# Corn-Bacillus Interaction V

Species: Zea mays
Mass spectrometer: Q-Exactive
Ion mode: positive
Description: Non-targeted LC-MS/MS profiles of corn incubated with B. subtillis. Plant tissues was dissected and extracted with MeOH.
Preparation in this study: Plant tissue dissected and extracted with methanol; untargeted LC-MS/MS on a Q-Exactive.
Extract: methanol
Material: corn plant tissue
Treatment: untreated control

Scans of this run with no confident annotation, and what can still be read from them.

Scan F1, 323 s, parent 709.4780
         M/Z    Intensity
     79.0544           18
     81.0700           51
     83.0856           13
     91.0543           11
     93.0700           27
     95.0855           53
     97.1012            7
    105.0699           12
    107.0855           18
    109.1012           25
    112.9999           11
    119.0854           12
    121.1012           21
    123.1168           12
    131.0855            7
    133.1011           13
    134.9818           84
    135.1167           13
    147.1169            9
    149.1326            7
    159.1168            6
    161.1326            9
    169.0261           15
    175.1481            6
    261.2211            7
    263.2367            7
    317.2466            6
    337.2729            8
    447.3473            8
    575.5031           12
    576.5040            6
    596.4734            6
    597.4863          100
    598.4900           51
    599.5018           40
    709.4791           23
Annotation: Ion formula C38H71NaO8P+; adduct and structure open. Likely class: Glycerophospholipids. A better scan would help confirm this. Confidence 0.97.
Annotated peaks: 709.4791: precursor; 599.5018: C37H68NaO4+; 598.4900: C37H67NaO4+•; 263.2367: C18H31O+; 261.2211: C18H29O+; 175.1481: C13H19+; 161.1326: C12H17+; 159.1168: C12H15+; 149.1326: C11H17+; 147.1169: C11H15+; 135.1167: C10H15+; 134.9818: CH5NaO4P+; 133.1011: C10H13+; 131.0855: C10H11+; 123.1168: C9H15+; 121.1012: C9H13+; 119.0854: C9H11+; 109.1012: C8H13+; 107.0855: C8H11+; 105.0699: C8H9+; 97.1012: C7H13+; 95.0855: C7H11+; 93.0700: C7H9+; 91.0543: C7H7+; 83.0856: C6H11+; 81.0700: C6H9+; 79.0544: C6H7+

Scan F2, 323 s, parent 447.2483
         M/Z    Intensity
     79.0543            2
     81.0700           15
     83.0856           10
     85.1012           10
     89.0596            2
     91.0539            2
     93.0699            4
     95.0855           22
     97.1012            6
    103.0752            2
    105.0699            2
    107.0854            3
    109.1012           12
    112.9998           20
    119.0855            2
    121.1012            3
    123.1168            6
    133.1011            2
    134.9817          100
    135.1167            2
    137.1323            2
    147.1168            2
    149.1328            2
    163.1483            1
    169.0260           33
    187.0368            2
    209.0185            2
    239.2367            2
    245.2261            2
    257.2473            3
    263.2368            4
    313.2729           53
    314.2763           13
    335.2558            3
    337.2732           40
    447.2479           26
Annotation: Tentatively CCCCCCCCCCCCCCCC(=O)OCC(O)COP(=O)(O)OC or a related isomer (C20H41O7P, [M+Na]+). Likely class: Glycerophospholipids. Confidence 0.52.
Possible structures for C20H41O7P [M+Na]+ (probability): CCCCCCCCCCCCCCCC(=O)OCC(O)COP(=O)(O)OC 41%; CCCCCCCCCCCCCCCC(=O)OC(CO)COP(=O)(O)OC (in silico) 3%; none of these 56%
Annotated peaks: 447.2479: precursor; 337.2732: C19H38NaO3+; 313.2729: C19H37O3+; 263.2368: C18H31O+; 134.9817: CH5NaO4P+; 123.1168: C9H15+; 109.1012: C8H13+; 97.1012: C7H13+; 95.0855: C7H11+; 85.1012: C6H13+; 83.0856: C6H11+; 81.0700: C6H9+

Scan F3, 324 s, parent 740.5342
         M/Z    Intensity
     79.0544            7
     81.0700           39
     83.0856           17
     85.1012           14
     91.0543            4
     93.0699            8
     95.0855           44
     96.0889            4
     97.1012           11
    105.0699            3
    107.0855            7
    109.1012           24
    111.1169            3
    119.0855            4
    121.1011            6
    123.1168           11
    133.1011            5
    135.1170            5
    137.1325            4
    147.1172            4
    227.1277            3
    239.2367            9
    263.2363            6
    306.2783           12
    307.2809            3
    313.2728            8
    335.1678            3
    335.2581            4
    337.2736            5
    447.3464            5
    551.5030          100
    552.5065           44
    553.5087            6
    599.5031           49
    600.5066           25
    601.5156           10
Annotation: Small ions: 135.1170 C10H15+, 133.1011 C10H13+, 123.1168 C9H15+, 121.1011 C9H13+, 109.1012 C8H13+, 107.0855 C8H11+, 97.1012 C7H13+, 95.0855 C7H11+, 93.0699 C7H9+, 85.1012 C6H13+, 83.0856 C6H11+, 81.0700 C6H9+, 79.0544 C6H7+. No confident formula. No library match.

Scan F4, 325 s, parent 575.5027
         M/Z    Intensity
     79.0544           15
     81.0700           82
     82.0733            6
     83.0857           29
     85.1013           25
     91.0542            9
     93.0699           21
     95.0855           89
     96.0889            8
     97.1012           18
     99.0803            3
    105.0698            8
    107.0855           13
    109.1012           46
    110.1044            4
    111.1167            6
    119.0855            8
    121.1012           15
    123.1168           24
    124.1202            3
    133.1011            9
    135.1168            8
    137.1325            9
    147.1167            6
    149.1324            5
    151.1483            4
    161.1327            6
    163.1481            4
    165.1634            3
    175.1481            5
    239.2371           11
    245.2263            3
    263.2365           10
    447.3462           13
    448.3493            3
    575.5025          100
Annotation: Best ion formula, uncertain: C37H67O4+.
Annotated peaks: 575.5025: precursor; 447.3462: C28H47O4+; 263.2365: C18H31O+; 239.2371: C16H31O+; 175.1481: C13H19+; 163.1481: C12H19+; 161.1327: C12H17+; 151.1483: C11H19+; 149.1324: C11H17+; 147.1167: C11H15+; 137.1325: C10H17+; 135.1168: C10H15+; 133.1011: C10H13+; 123.1168: C9H15+; 121.1012: C9H13+; 119.0855: C9H11+; 111.1167: C8H15+; 109.1012: C8H13+; 107.0855: C8H11+; 105.0698: C8H9+; 97.1012: C7H13+; 95.0855: C7H11+; 93.0699: C7H9+; 91.0542: C7H7+; 85.1013: C6H13+; 83.0857: C6H11+; 81.0700: C6H9+; 79.0544: C6H7+

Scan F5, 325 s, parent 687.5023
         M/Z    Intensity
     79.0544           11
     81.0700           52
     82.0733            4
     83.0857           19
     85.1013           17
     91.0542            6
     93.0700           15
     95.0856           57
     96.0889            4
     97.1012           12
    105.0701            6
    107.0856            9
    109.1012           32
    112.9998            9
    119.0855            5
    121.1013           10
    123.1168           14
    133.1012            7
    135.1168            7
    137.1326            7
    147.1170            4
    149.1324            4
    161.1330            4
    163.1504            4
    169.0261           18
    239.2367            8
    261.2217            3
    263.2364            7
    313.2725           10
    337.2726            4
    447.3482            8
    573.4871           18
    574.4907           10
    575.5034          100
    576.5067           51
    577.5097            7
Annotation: Small ions: 137.1326 C10H17+, 135.1168 C10H15+, 133.1012 C10H13+, 123.1168 C9H15+, 121.1013 C9H13+, 109.1012 C8H13+, 107.0856 C8H11+, 105.0701 C8H9+, 97.1012 C7H13+, 95.0856 C7H11+, 93.0700 C7H9+, 91.0542 C7H7+, 85.1013 C6H13+, 83.0857 C6H11+, 81.0700 C6H9+, 79.0544 C6H7+. No confident formula. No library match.

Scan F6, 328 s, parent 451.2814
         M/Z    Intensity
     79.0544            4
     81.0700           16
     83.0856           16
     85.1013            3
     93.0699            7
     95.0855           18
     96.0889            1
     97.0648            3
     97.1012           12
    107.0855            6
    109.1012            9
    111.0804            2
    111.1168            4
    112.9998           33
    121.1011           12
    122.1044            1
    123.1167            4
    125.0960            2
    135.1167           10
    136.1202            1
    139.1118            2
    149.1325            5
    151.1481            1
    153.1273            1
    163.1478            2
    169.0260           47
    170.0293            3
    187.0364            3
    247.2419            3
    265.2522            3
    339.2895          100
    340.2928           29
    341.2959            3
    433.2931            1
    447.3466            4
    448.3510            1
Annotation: Tentatively CCCCCCCCC=CCCCCCCCC(=O)OCC(O)COP(=O)(O)OC or a related isomer (C22H43O7P, [M+H]+). Likely class: Glycerophospholipids. Confidence 0.63.
Possible structures for C22H43O7P [M+H]+ (probability): CCCCCCCCC=CCCCCCCCC(=O)OCC(O)COP(=O)(O)OC 63%; CCCCCCCCC=CCCCCCCCC(=O)OC(CO)COP(=O)(O)OC 8%; none of these 29%
Annotated peaks: 339.2895: C21H39O3+; 169.0260: C4H10O5P+; 149.1325: C11H17+; 135.1167: C10H15+; 121.1011: C9H13+; 112.9998: CH6O4P+; 109.1012: C8H13+; 107.0855: C8H11+; 97.1012: C7H13+; 95.0855: C7H11+; 93.0699: C7H9+; 83.0856: C6H11+; 81.0700: C6H9+

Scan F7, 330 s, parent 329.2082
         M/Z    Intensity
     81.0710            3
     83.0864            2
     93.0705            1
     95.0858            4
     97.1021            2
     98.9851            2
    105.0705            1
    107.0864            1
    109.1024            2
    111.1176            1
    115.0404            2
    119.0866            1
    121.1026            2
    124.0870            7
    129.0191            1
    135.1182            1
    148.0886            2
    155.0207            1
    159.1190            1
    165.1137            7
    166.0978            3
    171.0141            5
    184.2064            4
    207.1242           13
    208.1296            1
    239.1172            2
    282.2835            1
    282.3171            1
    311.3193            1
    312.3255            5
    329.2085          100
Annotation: Ion formula C19H30NaO3+; adduct and structure open. Another ion of the same compound would help confirm this.

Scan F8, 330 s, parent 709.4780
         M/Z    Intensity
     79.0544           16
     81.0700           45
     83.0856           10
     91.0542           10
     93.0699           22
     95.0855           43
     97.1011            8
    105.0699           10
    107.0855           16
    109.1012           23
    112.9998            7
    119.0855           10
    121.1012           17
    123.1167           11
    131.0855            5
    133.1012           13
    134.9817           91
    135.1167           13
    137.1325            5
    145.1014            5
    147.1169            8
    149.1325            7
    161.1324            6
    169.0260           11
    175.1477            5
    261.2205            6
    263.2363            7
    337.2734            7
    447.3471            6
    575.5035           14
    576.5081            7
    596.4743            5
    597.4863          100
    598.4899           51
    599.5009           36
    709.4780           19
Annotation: Likely formula C38H71O8P ([M+Na]+, ion C38H71NaO8P+). Confidence 0.90.
Possible structures for C38H71O8P [M+Na]+ (probability): CCCCCC=CCC=CCCCCCCCC(=O)OC(COC(=O)CCCCCCCCCCCCCCC)COP(=O)(O)OC 30%; CCCCCC=CCC=CCCCCCCCC(=O)OCC(COP(=O)(O)OC)OC(=O)CCCCCCCCCCCCCCC (in silico) 5%; CCCCCCC=CCC=CCCCCCCCC(=O)OC(COC(=O)CCCCCCCCCCCCCC)COP(=O)(O)OC 4%; CCCCCC=CCC=CCCCCCCCCCC(=O)OC(COC(=O)CCCCCCCCCCCCC)COP(=O)(O)OC 3%; none of these 58%
Annotated peaks: 709.4780: precursor; 599.5009: C37H68NaO4+; 598.4899: C37H67NaO4+•; 175.1477: C13H19+; 161.1324: C12H17+; 149.1325: C11H17+; 147.1169: C11H15+; 145.1014: C11H13+; 137.1325: C10H17+; 135.1167: C10H15+; 134.9817: CH5NaO4P+; 133.1012: C10H13+; 131.0855: C10H11+; 123.1167: C9H15+; 121.1012: C9H13+; 119.0855: C9H11+; 109.1012: C8H13+; 107.0855: C8H11+; 105.0699: C8H9+; 97.1011: C7H13+; 95.0855: C7H11+; 93.0699: C7H9+; 91.0542: C7H7+; 83.0856: C6H11+; 81.0700: C6H9+; 79.0544: C6H7+

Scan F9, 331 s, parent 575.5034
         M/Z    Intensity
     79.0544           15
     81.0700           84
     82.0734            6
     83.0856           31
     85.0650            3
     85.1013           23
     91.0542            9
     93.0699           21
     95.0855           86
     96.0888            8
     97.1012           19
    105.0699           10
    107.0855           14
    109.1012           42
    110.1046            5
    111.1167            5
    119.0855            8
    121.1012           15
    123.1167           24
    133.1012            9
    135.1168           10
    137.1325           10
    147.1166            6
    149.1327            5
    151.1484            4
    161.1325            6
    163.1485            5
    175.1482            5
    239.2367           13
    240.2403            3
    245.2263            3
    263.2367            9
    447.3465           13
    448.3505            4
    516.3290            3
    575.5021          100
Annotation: Best ion formula, uncertain: C37H67O4+.
Annotated peaks: 575.5021: precursor; 447.3465: C28H47O4+; 263.2367: C18H31O+; 239.2367: C16H31O+; 175.1482: C13H19+; 163.1485: C12H19+; 161.1325: C12H17+; 151.1484: C11H19+; 149.1327: C11H17+; 147.1166: C11H15+; 137.1325: C10H17+; 135.1168: C10H15+; 133.1012: C10H13+; 123.1167: C9H15+; 121.1012: C9H13+; 119.0855: C9H11+; 111.1167: C8H15+; 109.1012: C8H13+; 107.0855: C8H11+; 105.0699: C8H9+; 97.1012: C7H13+; 95.0855: C7H11+; 93.0699: C7H9+; 91.0542: C7H7+; 85.1013: C6H13+; 83.0856: C6H11+; 81.0700: C6H9+; 79.0544: C6H7+

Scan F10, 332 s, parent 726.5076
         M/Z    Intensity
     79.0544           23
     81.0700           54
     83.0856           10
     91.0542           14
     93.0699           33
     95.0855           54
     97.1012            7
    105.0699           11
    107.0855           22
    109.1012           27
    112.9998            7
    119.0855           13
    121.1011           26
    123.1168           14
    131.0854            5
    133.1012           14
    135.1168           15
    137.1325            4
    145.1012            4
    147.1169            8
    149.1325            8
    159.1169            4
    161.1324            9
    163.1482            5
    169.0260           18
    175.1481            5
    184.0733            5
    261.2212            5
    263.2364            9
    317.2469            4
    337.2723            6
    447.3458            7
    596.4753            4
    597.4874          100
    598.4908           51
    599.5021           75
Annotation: Tentatively CCC=CCC=CCC=CCCCCCCCC(=O)OC(COC(=O)CCCCCCCC=CCC=CCCCCC)COP(=O)(O)OC or a related isomer (C40H69O8P, [M+NH4]+). Confidence 0.65.
Possible structures for C40H69O8P [M+NH4]+ (probability): CCC=CCC=CCC=CCCCCCCCC(=O)OC(COC(=O)CCCCCCCC=CCC=CCCCCC)COP(=O)(O)OC 65%; CCC=CCC=CCC=CCCCCCCCCCC(=O)OC(COC(=O)CCCCCCCC=CCC=CCCC)COP(=O)(O)OC 4%; none of these 31%
Annotated peaks: 599.5021: C39H67O4+; 447.3458: C28H47O4+; 337.2723: C21H37O3+; 263.2364: C18H31O+; 261.2212: C18H29O+; 184.0733: C5H15NO4P+; 175.1481: C13H19+; 169.0260: C4H10O5P+; 163.1482: C12H19+; 161.1324: C12H17+; 149.1325: C11H17+; 147.1169: C11H15+; 145.1012: C11H13+; 137.1325: C10H17+; 135.1168: C10H15+; 133.1012: C10H13+; 131.0854: C10H11+; 123.1168: C9H15+; 121.1011: C9H13+; 119.0855: C9H11+; 112.9998: CH6O4P+; 109.1012: C8H13+; 107.0855: C8H11+; 105.0699: C8H9+; 97.1012: C7H13+; 95.0855: C7H11+; 93.0699: C7H9+; 91.0542: C7H7+; 83.0856: C6H11+; 81.0700: C6H9+; 79.0544: C6H7+

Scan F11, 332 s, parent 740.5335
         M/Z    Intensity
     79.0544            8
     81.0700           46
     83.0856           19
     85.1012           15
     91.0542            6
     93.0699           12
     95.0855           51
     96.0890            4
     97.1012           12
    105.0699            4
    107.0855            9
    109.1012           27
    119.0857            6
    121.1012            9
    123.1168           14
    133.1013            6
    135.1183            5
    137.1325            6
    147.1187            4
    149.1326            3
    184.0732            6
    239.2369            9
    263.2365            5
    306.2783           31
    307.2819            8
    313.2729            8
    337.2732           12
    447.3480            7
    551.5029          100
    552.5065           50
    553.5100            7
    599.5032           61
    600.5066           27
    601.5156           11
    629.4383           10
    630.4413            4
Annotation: Small ions: 137.1325 C10H17+, 133.1013 C10H13+, 123.1168 C9H15+, 121.1012 C9H13+, 119.0857 C9H11+, 109.1012 C8H13+, 107.0855 C8H11+, 97.1012 C7H13+, 95.0855 C7H11+, 93.0699 C7H9+, 91.0542 C7H7+, 85.1012 C6H13+, 83.0856 C6H11+, 81.0700 C6H9+, 79.0544 C6H7+. No confident formula. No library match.

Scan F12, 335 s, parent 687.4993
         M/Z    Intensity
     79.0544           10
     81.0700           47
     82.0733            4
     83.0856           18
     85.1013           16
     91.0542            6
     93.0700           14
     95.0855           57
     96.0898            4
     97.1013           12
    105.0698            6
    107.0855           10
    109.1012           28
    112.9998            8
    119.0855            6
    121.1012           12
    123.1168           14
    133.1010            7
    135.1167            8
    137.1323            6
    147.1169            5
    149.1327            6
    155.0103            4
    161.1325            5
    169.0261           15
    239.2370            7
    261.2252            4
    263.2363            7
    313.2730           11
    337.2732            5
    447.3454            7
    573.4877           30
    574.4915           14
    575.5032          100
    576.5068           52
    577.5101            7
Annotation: Best ion formula, uncertain: C38H72O8P+. A better scan would help confirm this. Confidence 0.73.
Possible structures for C38H71O8P [M+H]+ (probability): CCCCCC=CCC=CCCCCCCCC(=O)OC(COC(=O)CCCCCCCCCCCCCCC)COP(=O)(O)OC 13%; CCCCCCCC=CCCCCCCCC(=O)OCC(COP(=O)(O)OC)OC(=O)CCCCCCCC=CCCCCCCC 3%; none of these 84%
Annotated peaks: 575.5032: C37H67O4+; 573.4877: C37H65O4+; 447.3454: C28H47O4+; 337.2732: C21H37O3+; 313.2730: C19H37O3+; 263.2363: C18H31O+; 239.2370: C16H31O+; 169.0261: C4H10O5P+; 161.1325: C12H17+; 155.0103: C3H8O5P+; 149.1327: C11H17+; 147.1169: C11H15+; 137.1323: C10H17+; 135.1167: C10H15+; 133.1010: C10H13+; 123.1168: C9H15+; 121.1012: C9H13+; 119.0855: C9H11+; 112.9998: CH6O4P+; 109.1012: C8H13+; 107.0855: C8H11+; 105.0698: C8H9+; 97.1013: C7H13+; 95.0855: C7H11+; 93.0700: C7H9+; 91.0542: C7H7+; 85.1013: C6H13+; 83.0856: C6H11+; 81.0700: C6H9+; 79.0544: C6H7+

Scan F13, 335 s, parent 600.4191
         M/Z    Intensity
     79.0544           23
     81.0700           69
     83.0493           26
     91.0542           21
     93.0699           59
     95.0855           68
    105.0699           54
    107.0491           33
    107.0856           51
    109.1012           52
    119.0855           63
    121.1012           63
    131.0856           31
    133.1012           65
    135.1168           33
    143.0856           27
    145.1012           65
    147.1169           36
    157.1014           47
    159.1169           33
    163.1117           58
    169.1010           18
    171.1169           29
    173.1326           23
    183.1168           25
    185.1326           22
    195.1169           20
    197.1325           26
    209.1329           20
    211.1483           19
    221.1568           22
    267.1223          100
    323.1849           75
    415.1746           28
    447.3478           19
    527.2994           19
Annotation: Small ions: 173.1326 C13H17+, 171.1169 C13H15+, 169.1010 C13H13+, 159.1169 C12H15+, 157.1014 C12H13+, 147.1169 C11H15+, 145.1012 C11H13+, 143.0856 C11H11+, 135.1168 C10H15+, 133.1012 C10H13+, 131.0856 C10H11+, 121.1012 C9H13+, 119.0855 C9H11+, 109.1012 C8H13+, 107.0856 C8H11+, 105.0699 C8H9+, 95.0855 C7H11+, 93.0699 C7H9+, 91.0542 C7H7+, 81.0700 C6H9+, 79.0544 C6H7+. Possible markers: 91.0542 (benzyl or tropylium). No confident formula. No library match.

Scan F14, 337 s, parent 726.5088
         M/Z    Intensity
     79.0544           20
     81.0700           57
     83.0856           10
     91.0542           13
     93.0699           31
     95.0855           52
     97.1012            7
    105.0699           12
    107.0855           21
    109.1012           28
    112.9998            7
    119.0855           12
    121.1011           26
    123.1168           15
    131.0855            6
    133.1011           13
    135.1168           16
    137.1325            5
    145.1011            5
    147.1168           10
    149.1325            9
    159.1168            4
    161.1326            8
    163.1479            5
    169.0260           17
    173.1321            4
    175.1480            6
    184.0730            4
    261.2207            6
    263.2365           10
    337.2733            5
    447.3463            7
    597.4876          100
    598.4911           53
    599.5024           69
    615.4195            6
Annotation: Tentatively CCC=CCC=CCC=CCCCCCCCC(=O)OC(COC(=O)CCCCCCCC=CCC=CCCCCC)COP(=O)(O)OC or a related isomer (C40H69O8P, [M+NH4]+). Likely class: Glycerophospholipids. Confidence 0.65.
Possible structures for C40H69O8P [M+NH4]+ (probability): CCC=CCC=CCC=CCCCCCCCC(=O)OC(COC(=O)CCCCCCCC=CCC=CCCCCC)COP(=O)(O)OC 65%; CCC=CCC=CCC=CCCCCCCCCCC(=O)OC(COC(=O)CCCCCCCC=CCC=CCCC)COP(=O)(O)OC 4%; none of these 31%
Annotated peaks: 615.4195: C37H60O5P+; 599.5024: C39H67O4+; 447.3463: C28H47O4+; 337.2733: C21H37O3+; 263.2365: C18H31O+; 261.2207: C18H29O+; 184.0730: C5H15NO4P+; 175.1480: C13H19+; 169.0260: C4H10O5P+; 163.1479: C12H19+; 161.1326: C12H17+; 159.1168: C12H15+; 149.1325: C11H17+; 147.1168: C11H15+; 145.1011: C11H13+; 137.1325: C10H17+; 135.1168: C10H15+; 133.1011: C10H13+; 131.0855: C10H11+; 123.1168: C9H15+; 121.1011: C9H13+; 119.0855: C9H11+; 112.9998: CH6O4P+; 109.1012: C8H13+; 107.0855: C8H11+; 105.0699: C8H9+; 97.1012: C7H13+; 95.0855: C7H11+; 93.0699: C7H9+; 91.0542: C7H7+; 83.0856: C6H11+; 81.0700: C6H9+; 79.0544: C6H7+

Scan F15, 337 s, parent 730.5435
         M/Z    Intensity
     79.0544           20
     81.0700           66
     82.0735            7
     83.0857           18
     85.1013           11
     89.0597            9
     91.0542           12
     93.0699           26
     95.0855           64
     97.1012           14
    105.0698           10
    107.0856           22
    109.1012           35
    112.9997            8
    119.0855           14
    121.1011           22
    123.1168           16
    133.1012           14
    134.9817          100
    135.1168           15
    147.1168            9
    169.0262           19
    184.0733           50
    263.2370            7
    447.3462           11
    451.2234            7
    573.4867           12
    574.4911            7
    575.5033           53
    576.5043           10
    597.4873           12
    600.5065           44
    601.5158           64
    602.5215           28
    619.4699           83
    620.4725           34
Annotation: Likely formula C40H76NO8P ([M+H]+, ion C40H77NO8P+). A better scan would help confirm this. Confidence 0.86.
Possible structures for C40H76NO8P [M+H]+ (probability): PE-NMe(18:2(9Z,12Z)/16:0), CCCCCC=CCC=CCCCCCCCC(=O)OCC(COP(=O)(O)OCCNC)OC(=O)CCCCCCCCCCCCCCC 9%; PE-NMe(16:0/18:2(9Z,12Z)), CCCCCC=CCC=CCCCCCCCC(=O)OC(COC(=O)CCCCCCCCCCCCCCC)COP(=O)(O)OCCNC 5%; none of these 86%
Annotated peaks: 619.4699: C34H68O7P+; 601.5158: C39H69O4+; 575.5033: C37H67O4+; 573.4867: C37H65O4+; 447.3462: C28H47O4+; 263.2370: C18H31O+; 184.0733: C5H15NO4P+; 169.0262: C4H10O5P+; 147.1168: C11H15+; 135.1168: C10H15+; 133.1012: C10H13+; 123.1168: C9H15+; 121.1011: C9H13+; 119.0855: C9H11+; 112.9997: CH6O4P+; 109.1012: C8H13+; 107.0856: C8H11+; 105.0698: C8H9+; 97.1012: C7H13+; 95.0855: C7H11+; 93.0699: C7H9+; 91.0542: C7H7+; 85.1013: C6H13+; 83.0857: C6H11+; 81.0700: C6H9+; 79.0544: C6H7+
